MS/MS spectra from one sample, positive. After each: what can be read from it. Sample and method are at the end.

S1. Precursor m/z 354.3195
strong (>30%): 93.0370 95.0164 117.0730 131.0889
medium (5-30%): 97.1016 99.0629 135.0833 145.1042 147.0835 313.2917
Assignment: Low-mass fragments fit 97.1016 C7H13+. No confident formula. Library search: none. RT = 398 s

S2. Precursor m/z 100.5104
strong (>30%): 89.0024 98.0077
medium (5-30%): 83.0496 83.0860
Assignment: No confident formula. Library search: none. RT = 398 s

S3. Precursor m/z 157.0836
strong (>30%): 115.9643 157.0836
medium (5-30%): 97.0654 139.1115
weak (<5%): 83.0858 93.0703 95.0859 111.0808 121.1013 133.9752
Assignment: No confident formula. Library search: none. RT = 399 s

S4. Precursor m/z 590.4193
strong (>30%): 81.0704 [C6H9+] 95.0859 [C7H11+] 121.1014 [C9H13+] 129.0546 [C6H9O3+] 133.1011 [C10H13+] 357.3508 449.3983 [C29H53O3+ loss of C2H8NO4P]
medium (5-30%): 83.0860 [C6H11+] 109.1013 [C8H13+] 147.1165 [C11H15+]
Assignment: Ion formula probably C31H61NO7P+. Class: Glycerophospholipids. Estimated probability 0.90. RT = 400 s

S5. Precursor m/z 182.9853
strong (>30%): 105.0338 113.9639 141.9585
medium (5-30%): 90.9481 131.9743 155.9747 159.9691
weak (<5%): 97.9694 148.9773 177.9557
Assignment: Likely inorganic or metal-containing ion. Estimated probability 0.80. RT = 400 s

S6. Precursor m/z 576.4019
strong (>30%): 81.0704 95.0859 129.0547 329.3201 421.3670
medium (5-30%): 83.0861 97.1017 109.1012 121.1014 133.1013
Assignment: Low-mass fragments fit 133.1013 C10H13+, 129.0547 C6H9O3+, 121.1014 C9H13+, 109.1012 C8H13+, 97.1017 C7H13+, 95.0859 C7H11+, 83.0861 C6H11+, 81.0704 C6H9+. No confident formula. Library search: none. RT = 401 s

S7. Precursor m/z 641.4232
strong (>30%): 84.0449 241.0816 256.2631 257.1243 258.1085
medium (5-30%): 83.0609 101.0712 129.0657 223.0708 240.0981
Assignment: Low-mass fragments fit 129.0657 C5H9N2O2+, 101.0712 C4H9N2O+, 84.0449 C4H6NO+, 83.0609 C4H7N2+. Commonly read as 84.0449 (glutamate or glutamine fragment), though other structures fit. No confident formula. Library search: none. RT = 402 s

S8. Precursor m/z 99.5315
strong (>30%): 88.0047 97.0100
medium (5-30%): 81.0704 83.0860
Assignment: No confident formula. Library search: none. RT = 402 s

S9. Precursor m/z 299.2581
strong (>30%): 95.0859 [C7H11+] 97.1016 [C7H13+] 258.2789
medium (5-30%): 81.0705 [C6H9+] 83.0861 [C6H11+] 85.1017 [C6H13+] 109.1016 [C8H13+ loss of C10H22O3] 133.1012 [C10H13+ loss of C8H22O3] 147.1165 [C11H15+ loss of C7H20O3] 245.2263 [C18H29+ loss of 3 H2O]
Assignment: Ion formula C18H35O3+; adduct and structure open. Estimated probability 1.00. RT = 402 s.
Chance of each structure for C18H34O3 [M+H]+: FA 18:1+1O, CCCCCCCCC1OC1CCCCCCCC(=O)O (0.07); something else (0.93)

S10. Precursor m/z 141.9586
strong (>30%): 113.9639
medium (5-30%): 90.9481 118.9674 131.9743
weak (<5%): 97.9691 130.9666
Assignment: Likely inorganic or metal-containing ion. Estimated probability 0.80. RT = 403 s

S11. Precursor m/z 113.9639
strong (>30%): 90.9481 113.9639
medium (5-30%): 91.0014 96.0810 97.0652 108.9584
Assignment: No confident formula. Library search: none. RT = 405 s

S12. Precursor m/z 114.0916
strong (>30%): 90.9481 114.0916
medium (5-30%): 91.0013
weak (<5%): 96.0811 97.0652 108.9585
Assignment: Ion formula C6H12NO+; adduct and structure open. RT = 406 s

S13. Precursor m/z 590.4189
strong (>30%): 81.0705 [C6H9+] 95.0859 [C7H11+] 109.1014 [C8H13+] 129.0547 [C6H9O3+] 133.1012 [C10H13+] 357.3512 [C26H45+] 449.3986 [C29H53O3+ loss of C2H8NO4P]
medium (5-30%): 83.0861 [C6H11+] 97.1015 [C7H13+] 121.1014 [C9H13+]
Assignment: Ion formula probably C31H61NO7P+. Class: Glycerophospholipids. Estimated probability 0.90. RT = 406 s

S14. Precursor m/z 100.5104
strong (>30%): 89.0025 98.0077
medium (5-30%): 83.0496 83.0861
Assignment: No confident formula. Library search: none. RT = 408 s

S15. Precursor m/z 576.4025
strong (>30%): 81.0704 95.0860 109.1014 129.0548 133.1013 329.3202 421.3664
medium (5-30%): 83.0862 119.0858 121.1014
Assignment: Low-mass fragments fit 133.1013 C10H13+, 129.0548 C6H9O3+, 121.1014 C9H13+, 119.0858 C9H11+, 109.1014 C8H13+, 95.0860 C7H11+, 83.0862 C6H11+, 81.0704 C6H9+. No confident formula. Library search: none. RT = 408 s

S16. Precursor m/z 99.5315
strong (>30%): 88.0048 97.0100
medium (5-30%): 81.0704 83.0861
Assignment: No confident formula. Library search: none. RT = 408 s

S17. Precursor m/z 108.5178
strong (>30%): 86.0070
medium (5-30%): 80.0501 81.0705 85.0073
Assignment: No confident formula. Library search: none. RT = 408 s

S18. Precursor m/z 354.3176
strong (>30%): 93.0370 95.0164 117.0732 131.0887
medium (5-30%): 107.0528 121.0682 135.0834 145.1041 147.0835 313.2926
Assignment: Ion formula probably C22H42NO2+. The selected precursor is its M+2 isotope peak. RT = 410 s

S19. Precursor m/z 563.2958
strong (>30%): 178.0498 [C9H8NO3+] 237.0869 [C11H13N2O4+] 261.0868 [C13H13N2O4+] 279.0974 [C13H15N2O5+]
medium (5-30%): 136.0393 [C7H6NO2+] 160.0392 [C9H6NO2+] 164.0342 [C8H6NO3+] 209.0921 [C10H13N2O3+] 265.0815 [C12H13N2O5+] 545.4740
Assignment: Tentatively CCCCCCCC1C(=O)OC(C)C(NC(=O)c2cccc(NC=O)c2O)C(=O)OC(C)C1OC(=O)CC(C)C or a related isomer (C29H42N2O9, [M+H]+). Class: Benzene and substituted derivatives. Estimated probability 0.52. RT = 411 s

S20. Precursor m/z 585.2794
strong (>30%): 200.0318 [C9H7NNaO3+] 257.0894 [C12H14N2NaO3+]
medium (5-30%): 186.0162 [C8H5NNaO3+] 301.0792 [C13H14N2NaO5+] 408.2355 [C20H35NNaO6+ loss of C9H7NO3]
Assignment: Ion formula probably C29H42N2NaO9+. Estimated probability 0.51. RT = 411 s.
Chance of each structure for C29H42N2O9 [M+Na]+: CCCCCCC1C(=O)OC(C)C(NC(=O)c2cccc(NC=O)c2OC)C(=O)OC(C)C1OC(=O)CC(C)C (0.11); CCCCCCCC1C(=O)OC(C)C(NC(=O)c2cccc(NC=O)c2O)C(=O)OC(C)C1OC(=O)CC(C)C (0.04); something else (0.85)

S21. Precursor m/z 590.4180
strong (>30%): 81.0704 [C6H9+] 95.0860 [C7H11+] 129.0547 [C6H9O3+] 133.1012 [C10H13+] 357.3512 [C26H45+] 449.3990 [C29H53O3+ loss of C2H8NO4P]
medium (5-30%): 97.1017 [C7H13+] 109.1016 [C8H13+] 121.1013 [C9H13+] 135.1170 [C10H15+]
Assignment: Ion C31H61NO7P+, likely [M+H]+ of C31H60NO7P; structure open. Class: Glycerophospholipids. Estimated probability 0.88. RT = 412 s

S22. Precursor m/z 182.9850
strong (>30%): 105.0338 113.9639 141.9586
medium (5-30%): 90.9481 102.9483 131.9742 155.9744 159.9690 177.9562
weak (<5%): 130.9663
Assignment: Likely inorganic or metal-containing ion. Estimated probability 0.80. RT = 413 s

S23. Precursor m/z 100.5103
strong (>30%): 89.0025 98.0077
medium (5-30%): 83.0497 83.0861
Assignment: No confident formula. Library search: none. RT = 414 s

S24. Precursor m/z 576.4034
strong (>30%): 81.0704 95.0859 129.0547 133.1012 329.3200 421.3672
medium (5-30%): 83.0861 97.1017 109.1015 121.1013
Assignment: Low-mass fragments fit 133.1012 C10H13+, 129.0547 C6H9O3+, 121.1013 C9H13+, 109.1015 C8H13+, 97.1017 C7H13+, 95.0859 C7H11+, 83.0861 C6H11+, 81.0704 C6H9+. Candidate ion formulas, none certain: C37H54NO4+ 0.35; C30H59NO7P+ 0.18. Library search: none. RT = 414 s

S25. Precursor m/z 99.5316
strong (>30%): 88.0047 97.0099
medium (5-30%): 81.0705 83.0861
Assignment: No confident formula. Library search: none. RT = 415 s

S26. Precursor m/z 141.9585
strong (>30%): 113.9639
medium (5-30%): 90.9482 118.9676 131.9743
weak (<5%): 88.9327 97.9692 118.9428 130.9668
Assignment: Likely inorganic or metal-containing ion. Estimated probability 0.80. RT = 416 s

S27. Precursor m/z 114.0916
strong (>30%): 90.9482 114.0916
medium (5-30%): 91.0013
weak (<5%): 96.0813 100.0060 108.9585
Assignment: Ion formula C6H12NO+; adduct and structure open. RT = 416 s

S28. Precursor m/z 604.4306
strong (>30%): 81.0706 [C6H9+] 95.0861 [C7H11+] 129.0546 [C6H9O3+] 133.1014 [C10H13+] 357.3512 [C26H45+] 449.4005 [C29H53O3+ loss of C3H10NO4P]
medium (5-30%): 83.0861 [C6H11+] 89.0603 109.1014 [C8H13+] 119.0858 [C9H11+]
Assignment: Ion C32H63NO7P+, likely [M+H]+ of C32H62NO7P; structure open. Class: Glycerophospholipids. Estimated probability 0.77. RT = 417 s

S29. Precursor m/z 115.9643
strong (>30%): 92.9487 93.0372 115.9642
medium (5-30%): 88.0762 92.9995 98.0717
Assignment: No confident formula. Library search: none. RT = 417 s

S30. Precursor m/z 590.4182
strong (>30%): 81.0705 [C6H9+] 95.0859 [C7H11+] 129.0547 [C6H9O3+] 133.1011 [C10H13+] 357.3513 [C26H45+] 449.3990 [C29H53O3+ loss of C2H8NO4P]
medium (5-30%): 83.0861 [C6H11+] 97.1016 [C7H13+] 109.1014 [C8H13+] 121.1014 [C9H13+]
Assignment: Ion formula probably C31H61NO7P+. Class: Glycerophospholipids. Estimated probability 0.90. RT = 418 s

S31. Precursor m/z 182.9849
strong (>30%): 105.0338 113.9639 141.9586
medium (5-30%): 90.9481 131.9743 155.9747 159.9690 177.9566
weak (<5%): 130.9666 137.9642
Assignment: Likely inorganic or metal-containing ion. Estimated probability 0.80. RT = 419 s

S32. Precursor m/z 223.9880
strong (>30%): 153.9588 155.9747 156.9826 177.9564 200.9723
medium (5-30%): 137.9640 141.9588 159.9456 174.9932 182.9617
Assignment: Likely inorganic or metal-containing ion. Estimated probability 0.80. RT = 419 s

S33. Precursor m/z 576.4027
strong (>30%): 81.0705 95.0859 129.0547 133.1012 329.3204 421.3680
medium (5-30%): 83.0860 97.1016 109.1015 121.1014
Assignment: Candidate ion formulas, none certain: C30H59NO7P+ 0.59; C37H54NO4+ 0.09. The first would be C30H58NO7P as [M+H]+. Under C30H59NO7P+: fragment formulas: 421.3680 C27H49O3+, 329.3204 C24H41+, 133.1012 C10H13+, 129.0547 C6H9O3+, 121.1014 C9H13+, 109.1015 C8H13+, 97.1016 C7H13+, 95.0859 C7H11+, 83.0860 C6H11+, 81.0705 C6H9+. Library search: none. RT = 420 s

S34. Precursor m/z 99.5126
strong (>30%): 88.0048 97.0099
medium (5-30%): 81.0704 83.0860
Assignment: No confident formula. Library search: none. RT = 420 s

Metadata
Sample origin: Streptomyces albus
Mass spectrometer: Q Exactive
Study design: Streptomyces albus J1074 was grown on ISP2 agar for 6 days and extracted with butanol and methanol. An uninoculated ISP2 agar extract serves as the medium blank for metabolite profiling.
Preparation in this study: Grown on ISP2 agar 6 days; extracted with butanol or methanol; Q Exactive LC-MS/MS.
Medium: ISP2 agar
Strain: J1074
Time: 6 days
Project: Streptomyces albus J1074
